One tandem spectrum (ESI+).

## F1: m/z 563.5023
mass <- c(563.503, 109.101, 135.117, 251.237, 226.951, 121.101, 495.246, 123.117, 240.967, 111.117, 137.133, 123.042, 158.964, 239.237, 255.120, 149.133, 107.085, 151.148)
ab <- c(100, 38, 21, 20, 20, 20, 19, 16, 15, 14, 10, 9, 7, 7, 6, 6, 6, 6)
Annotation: Candidate ion formulas, none certain: C36H67O4+ (score 0.14, explains 63%). Low-mass fragments fit 151.148 C11H19+, 149.133 C11H17+, 137.133 C10H17+, 135.117 C10H15+, 123.117 C9H15+, 121.101 C9H13+, 111.117 C8H15+, 109.101 C8H13+, 107.085 C8H11+. RT 645 s.

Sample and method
MS platform: Q Exactive
Preparation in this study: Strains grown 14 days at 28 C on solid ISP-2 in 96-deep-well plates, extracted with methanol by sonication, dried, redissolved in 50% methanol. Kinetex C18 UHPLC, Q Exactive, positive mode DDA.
Run type: pooled QC
Method: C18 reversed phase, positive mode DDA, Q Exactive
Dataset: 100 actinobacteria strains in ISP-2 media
